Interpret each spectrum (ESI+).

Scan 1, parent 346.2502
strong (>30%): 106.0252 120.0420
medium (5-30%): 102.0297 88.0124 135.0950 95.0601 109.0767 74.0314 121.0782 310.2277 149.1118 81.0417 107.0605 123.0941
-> Precursor loses 2 H2O to 310.2277. Fragments with one fitting formula: 107.0605 C6H7N2+, 95.0601 C5H7N2+. No formula scored well. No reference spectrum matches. RT 4.0 min.

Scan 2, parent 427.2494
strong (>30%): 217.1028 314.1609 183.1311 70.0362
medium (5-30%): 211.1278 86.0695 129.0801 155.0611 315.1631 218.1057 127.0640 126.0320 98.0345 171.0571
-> Fragments with one fitting formula: 98.0345 C3H4N3O+. No formula scored well. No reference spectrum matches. RT 1.2 min.

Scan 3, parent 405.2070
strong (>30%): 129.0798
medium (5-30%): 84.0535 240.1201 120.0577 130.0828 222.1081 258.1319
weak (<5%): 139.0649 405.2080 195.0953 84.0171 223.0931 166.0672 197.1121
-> Probably not a sample metabolite as such: magnesium adduct ion, MgC14H34N2O8Na+. (p = 0.58). RT 1.8 min.

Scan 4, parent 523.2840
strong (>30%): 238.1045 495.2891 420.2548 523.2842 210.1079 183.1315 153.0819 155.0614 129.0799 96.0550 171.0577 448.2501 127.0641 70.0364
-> Precursor loses CO to 495.2891, C2H5NO2 to 448.2501. No formula scored well. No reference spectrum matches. RT 2.3 min.

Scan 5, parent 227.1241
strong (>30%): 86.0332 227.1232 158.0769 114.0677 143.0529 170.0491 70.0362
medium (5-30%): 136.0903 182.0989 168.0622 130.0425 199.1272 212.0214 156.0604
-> Possibly a dimer of the ion at 114.0677. No formula scored well. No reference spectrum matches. RT 1.4 min.

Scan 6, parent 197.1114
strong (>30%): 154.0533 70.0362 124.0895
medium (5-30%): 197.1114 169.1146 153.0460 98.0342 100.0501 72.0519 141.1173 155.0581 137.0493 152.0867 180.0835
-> Fragments with one fitting formula: 100.0501 C3H6N3O+. No formula scored well. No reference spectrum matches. RT 1.4 min.

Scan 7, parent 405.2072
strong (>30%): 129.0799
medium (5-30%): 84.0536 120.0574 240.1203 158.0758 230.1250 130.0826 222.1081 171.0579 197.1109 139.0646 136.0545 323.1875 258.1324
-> Probably not a sample metabolite as such: magnesium adduct ion, MgC14H34N2O8Na+. (p = 0.58). RT 1.7 min.

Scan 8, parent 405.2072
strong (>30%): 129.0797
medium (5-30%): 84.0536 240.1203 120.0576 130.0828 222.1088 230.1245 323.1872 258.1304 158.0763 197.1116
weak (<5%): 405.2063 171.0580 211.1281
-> Probably not a sample metabolite as such: magnesium adduct ion, MgC14H34N2O8Na+. (p = 0.58). RT 1.7 min.

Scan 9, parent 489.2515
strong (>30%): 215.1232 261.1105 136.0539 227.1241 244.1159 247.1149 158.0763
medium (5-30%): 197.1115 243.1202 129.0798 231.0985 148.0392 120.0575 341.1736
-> No formula scored well. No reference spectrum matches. RT 1.4 min.

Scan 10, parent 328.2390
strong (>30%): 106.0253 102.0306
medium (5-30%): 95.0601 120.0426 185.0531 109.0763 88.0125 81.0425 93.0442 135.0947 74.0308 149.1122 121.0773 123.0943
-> Fragments with one fitting formula: 109.0763 C6H9N2+, 95.0601 C5H7N2+, 93.0442 C5H5N2+. No formula scored well. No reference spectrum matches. RT 4.0 min.

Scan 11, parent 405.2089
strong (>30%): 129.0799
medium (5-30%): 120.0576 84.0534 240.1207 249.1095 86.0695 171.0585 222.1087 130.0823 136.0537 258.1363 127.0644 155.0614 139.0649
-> Probably not a sample metabolite as such: magnesium adduct ion, MgC14H34N2O8Na+. (p = 0.58). RT 1.5 min.

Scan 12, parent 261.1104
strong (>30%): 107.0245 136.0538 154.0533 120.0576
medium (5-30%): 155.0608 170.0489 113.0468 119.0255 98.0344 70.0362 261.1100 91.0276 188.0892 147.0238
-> Fragments with one fitting formula: 155.0608 C10H7N2+, 98.0344 C3H4N3O+. No formula scored well. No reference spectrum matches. RT 1.6 min.

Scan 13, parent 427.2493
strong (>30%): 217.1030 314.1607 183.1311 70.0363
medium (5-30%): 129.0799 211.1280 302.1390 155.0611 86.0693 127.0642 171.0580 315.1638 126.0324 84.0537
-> No formula scored well. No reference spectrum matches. RT 1.2 min.

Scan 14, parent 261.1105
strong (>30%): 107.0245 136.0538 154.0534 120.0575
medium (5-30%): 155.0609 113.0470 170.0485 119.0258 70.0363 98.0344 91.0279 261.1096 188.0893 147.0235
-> Fragments with one fitting formula: 155.0609 C10H7N2+, 98.0344 C3H4N3O+. No formula scored well. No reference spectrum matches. RT 1.5 min.

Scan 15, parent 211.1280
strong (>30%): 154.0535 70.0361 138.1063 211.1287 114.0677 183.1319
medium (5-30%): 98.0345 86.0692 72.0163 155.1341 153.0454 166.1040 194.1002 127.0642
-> Precursor loses NH3 to 194.1002, CO to 183.1319. Fragments with one fitting formula: 98.0345 C3H4N3O+. No formula scored well. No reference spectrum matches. RT 2.7 min.

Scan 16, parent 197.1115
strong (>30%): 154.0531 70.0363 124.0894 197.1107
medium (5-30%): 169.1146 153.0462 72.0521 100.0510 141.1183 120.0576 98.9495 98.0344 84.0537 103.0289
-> Fragments with one fitting formula: 100.0510 C3H6N3O+. No formula scored well. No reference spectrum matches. RT 1.4 min.

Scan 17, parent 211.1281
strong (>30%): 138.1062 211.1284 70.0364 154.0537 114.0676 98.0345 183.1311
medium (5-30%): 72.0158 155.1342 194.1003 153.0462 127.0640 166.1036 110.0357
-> Precursor loses NH3 to 194.1003. Fragments with one fitting formula: 98.0345 C3H4N3O+. No formula scored well. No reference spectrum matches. RT 2.7 min.

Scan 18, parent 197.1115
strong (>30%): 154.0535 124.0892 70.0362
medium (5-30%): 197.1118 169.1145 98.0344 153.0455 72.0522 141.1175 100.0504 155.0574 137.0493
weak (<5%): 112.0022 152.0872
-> Fragments with one fitting formula: 100.0504 C3H6N3O+. No formula scored well. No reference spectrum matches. RT 1.6 min.

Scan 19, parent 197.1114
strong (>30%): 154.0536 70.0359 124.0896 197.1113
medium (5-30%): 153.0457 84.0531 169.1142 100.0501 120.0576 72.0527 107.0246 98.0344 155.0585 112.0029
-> Fragments with one fitting formula: 100.0501 C3H6N3O+. No formula scored well. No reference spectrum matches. RT 1.4 min.

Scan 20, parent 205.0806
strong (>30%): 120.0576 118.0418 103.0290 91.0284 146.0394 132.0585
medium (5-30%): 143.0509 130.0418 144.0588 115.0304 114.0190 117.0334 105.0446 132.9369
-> Fragments with one fitting formula: 114.0190 C4H4NO3+, 105.0446 C6H5N2+. No formula scored well. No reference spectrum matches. RT 1.3 min.

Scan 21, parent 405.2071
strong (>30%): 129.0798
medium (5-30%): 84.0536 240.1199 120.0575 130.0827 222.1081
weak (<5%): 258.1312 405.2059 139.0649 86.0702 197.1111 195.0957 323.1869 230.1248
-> Probably not a sample metabolite as such: magnesium adduct ion, MgC14H34N2O8Na+. (p = 0.58). RT 1.8 min.

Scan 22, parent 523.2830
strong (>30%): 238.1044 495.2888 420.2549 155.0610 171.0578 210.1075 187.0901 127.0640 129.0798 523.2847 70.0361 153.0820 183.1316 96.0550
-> No formula scored well. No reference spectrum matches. RT 2.2 min.

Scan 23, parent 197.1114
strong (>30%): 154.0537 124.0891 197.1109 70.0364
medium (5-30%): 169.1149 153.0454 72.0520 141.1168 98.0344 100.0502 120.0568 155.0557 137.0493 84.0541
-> Precursor loses CO to 169.1149. Fragments with one fitting formula: 100.0502 C3H6N3O+. No formula scored well. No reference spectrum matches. RT 1.4 min.

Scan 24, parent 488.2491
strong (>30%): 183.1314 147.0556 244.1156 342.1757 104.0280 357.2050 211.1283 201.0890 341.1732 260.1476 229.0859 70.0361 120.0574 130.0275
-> No formula scored well. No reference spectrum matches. RT 2.2 min.

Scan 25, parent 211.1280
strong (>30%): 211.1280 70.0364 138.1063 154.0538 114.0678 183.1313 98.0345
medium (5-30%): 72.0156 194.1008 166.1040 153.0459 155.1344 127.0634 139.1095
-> Precursor loses NH3 to 194.1008. Fragments with one fitting formula: 98.0345 C3H4N3O+. No formula scored well. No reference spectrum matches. RT 2.7 min.

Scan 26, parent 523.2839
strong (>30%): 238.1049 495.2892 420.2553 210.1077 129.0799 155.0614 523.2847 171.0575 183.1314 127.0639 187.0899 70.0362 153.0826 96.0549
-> Precursor loses CO to 495.2892. No formula scored well. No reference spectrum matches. RT 2.2 min.

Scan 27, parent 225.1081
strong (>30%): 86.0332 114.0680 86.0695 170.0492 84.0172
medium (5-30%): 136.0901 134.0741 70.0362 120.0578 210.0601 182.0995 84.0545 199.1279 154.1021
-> No formula scored well. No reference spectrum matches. RT 1.3 min.

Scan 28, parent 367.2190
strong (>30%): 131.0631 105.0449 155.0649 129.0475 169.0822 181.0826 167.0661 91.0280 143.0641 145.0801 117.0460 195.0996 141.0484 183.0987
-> Fragments with one fitting formula: 105.0449 C6H5N2+. No formula scored well. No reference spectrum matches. RT 3.9 min.

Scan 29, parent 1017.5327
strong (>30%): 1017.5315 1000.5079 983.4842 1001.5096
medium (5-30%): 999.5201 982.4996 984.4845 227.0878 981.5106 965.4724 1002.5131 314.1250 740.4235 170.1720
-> Precursor loses H2O to 999.5201, 2 H2O to 981.5106. No formula scored well. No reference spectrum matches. RT 3.9 min.

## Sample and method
Organism listed for the study: Skin microbe isolates
MS platform: impact HD
Medium: TSB
Extract: SPE HLB, 100% MeOH elution
Material: culture extract of skin isolate
Setting: human skin isolate
Title: Human Skin Microbiome Isolates
Keywords: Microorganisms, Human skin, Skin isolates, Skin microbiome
